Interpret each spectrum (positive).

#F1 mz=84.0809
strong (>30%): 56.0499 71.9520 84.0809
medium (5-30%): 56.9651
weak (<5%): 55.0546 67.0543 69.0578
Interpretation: Ion formula C5H10N+; adduct and structure open. The spectrum may be mixed. Observed at 11.5 min. CE 32.

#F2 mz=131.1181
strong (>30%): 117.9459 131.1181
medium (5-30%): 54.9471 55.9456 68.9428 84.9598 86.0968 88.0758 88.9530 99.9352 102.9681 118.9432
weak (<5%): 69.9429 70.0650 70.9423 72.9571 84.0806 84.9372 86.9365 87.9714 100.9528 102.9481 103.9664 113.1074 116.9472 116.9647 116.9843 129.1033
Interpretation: Likely inorganic or metal-containing ion. Confidence 0.80. The spectrum may be mixed. Observed at 11.5 min. CE 32.

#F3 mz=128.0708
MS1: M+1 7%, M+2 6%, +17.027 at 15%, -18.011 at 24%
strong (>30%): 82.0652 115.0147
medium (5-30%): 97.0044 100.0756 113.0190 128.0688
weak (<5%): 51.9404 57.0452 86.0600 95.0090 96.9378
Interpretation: Ion formula C6H10NO2+; adduct and structure open. A better scan would help confirm this. Some main peaks are unassigned, so the spectrum may be mixed. Observed at 11.5 min. CE 32.

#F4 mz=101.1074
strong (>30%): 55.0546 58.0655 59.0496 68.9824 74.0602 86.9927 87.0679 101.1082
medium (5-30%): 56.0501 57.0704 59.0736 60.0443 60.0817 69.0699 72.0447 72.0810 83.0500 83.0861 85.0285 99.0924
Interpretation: Ion formula C5H13N2+; adduct and structure open. Another ion of the same compound would help confirm this. Some main peaks are unassigned, so the spectrum may be mixed. The spectrum may be mixed. Observed at 11.5 min. CE 32.

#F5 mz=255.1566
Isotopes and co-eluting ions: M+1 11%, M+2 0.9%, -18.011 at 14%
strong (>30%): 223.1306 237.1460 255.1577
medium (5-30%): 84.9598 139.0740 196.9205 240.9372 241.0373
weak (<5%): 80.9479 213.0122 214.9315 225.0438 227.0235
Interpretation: Precursor loses H2O to 237.1460, CH4O to 223.1306. Observed at 11.5 min. CE 32.

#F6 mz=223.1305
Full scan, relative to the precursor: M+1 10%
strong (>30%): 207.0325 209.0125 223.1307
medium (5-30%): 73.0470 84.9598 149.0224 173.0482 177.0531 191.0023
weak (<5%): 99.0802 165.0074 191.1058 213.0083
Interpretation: Likely siloxane background ion. Confidence 0.95. Observed at 11.5 min. CE 32.

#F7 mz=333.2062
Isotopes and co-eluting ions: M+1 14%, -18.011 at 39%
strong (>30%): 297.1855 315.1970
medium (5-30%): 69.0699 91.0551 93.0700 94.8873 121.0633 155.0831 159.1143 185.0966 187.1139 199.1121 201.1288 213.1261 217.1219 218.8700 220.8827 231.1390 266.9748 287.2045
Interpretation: Precursor loses H2O to 315.1970, 2 H2O to 297.1855. Fragments with one fitting formula: 93.0700 C7H9+, 69.0699 C5H9+. Observed at 11.5 min. CE 32.

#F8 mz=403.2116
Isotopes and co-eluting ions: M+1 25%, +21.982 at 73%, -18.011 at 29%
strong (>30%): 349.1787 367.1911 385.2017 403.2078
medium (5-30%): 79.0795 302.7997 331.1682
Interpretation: Precursor loses H2O to 385.2017, 2 H2O to 367.1911. Observed at 11.5 min. CE 32.

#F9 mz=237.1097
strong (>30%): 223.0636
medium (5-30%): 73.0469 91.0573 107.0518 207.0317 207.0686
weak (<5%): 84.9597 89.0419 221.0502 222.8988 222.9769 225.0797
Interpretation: Likely siloxane background ion. Confidence 0.95. The spectrum may be mixed. Observed at 11.5 min. CE 32.

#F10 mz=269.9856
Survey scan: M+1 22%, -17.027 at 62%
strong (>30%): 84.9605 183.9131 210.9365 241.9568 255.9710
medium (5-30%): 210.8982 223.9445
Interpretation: Likely inorganic or metal-containing ion. Confidence 0.80. Observed at 11.5 min. CE 32.

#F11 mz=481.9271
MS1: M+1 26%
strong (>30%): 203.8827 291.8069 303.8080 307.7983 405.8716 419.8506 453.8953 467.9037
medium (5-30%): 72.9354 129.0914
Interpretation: Likely inorganic or metal-containing ion. Confidence 0.80. Observed at 11.5 min. CE 32.

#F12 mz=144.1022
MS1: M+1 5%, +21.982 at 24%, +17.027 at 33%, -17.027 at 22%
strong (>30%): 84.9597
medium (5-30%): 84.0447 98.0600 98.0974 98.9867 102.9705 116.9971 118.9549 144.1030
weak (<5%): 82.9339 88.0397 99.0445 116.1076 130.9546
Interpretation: Ion formula C7H14NO2+; adduct and structure open. Some main peaks are unassigned, so the spectrum may be mixed. Observed at 11.6 min. CE 32.

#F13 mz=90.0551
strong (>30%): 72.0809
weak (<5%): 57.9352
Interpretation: Tentative composition C3H8NO2+. Some main peaks are unassigned, so the spectrum may be mixed. The spectrum may be mixed. Observed at 11.6 min. CE 32.

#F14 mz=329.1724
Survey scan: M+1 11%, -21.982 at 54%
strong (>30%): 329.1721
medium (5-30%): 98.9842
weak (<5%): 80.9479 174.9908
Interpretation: Tentative composition C18H26NaO4+. A better scan would help confirm this. Confidence 0.87. Observed at 11.6 min. CE 32.

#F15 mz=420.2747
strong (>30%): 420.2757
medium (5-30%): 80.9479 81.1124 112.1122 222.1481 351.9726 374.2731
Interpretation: Tentative composition C24H38NO5+. Observed at 11.6 min. CE 32.

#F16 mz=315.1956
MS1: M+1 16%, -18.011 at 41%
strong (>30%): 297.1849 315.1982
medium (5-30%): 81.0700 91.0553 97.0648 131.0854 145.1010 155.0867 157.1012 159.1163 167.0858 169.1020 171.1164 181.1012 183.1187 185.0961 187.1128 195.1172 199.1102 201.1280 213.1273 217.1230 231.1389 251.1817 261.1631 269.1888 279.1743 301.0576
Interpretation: Precursor loses H2O to 297.1849, 2 H2O to 279.1743, 3 H2O to 261.1631. Tentative formulas, best first: C20H27O3+ (57% of fragment height). Under C20H27O3+: peaks explained: 297.1849 C20H25O2+, 279.1743 C20H23O+, 261.1631 C20H21+, 231.1389 C15H19O2+, 217.1230 C14H17O2+, 213.1273 C15H17O+, 201.1280 C14H17O+, 195.1172 C15H15+, 187.1128 C13H15O+, 185.0961 C13H13O+, 181.1012 C14H13+, 171.1164 C13H15+, 169.1020 C13H13+, 167.0858 C13H11+, 159.1163 C12H15+, 157.1012 C12H13+, 155.0867 C12H11+, 145.1010 C11H13+, 131.0854 C10H11+, 97.0648 C6H9O+, 91.0553 C7H7+, 81.0700 C6H9+. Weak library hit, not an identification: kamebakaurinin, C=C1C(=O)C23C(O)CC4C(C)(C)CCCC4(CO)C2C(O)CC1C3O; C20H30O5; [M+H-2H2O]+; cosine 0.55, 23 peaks. Observed at 11.6 min. CE 32.

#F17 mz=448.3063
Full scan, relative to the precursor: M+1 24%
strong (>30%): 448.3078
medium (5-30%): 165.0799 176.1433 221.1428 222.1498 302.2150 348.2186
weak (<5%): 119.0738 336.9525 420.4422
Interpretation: Ion formula C26H42NO5+; adduct and structure open. Observed at 11.6 min. CE 32.

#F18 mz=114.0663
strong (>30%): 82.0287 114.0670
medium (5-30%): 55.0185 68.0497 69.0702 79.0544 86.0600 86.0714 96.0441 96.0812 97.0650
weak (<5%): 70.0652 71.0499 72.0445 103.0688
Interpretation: Ion formula C4H8N3O+; adduct and structure open. The spectrum may be mixed. Observed at 11.6 min. CE 32.

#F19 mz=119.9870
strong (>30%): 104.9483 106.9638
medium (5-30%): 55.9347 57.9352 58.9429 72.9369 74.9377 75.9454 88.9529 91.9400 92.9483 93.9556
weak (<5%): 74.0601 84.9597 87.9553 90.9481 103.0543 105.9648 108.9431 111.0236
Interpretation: Likely inorganic or metal-containing ion. Confidence 0.80. The spectrum may be mixed. Observed at 11.6 min. CE 32.

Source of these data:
Organism: Homo sapiens
MS platform: Thermo Q Exactive HF-X Orbitrap
Sample: birth outcome: Not-live birth; clinical group: low semen quality; material: seminal plasma; seminal quality: LSQ; chromatography: Reversed phase; Acquity UPLC HSS T3 C18 (100 x 2.1mm, 1.8um)
Dataset: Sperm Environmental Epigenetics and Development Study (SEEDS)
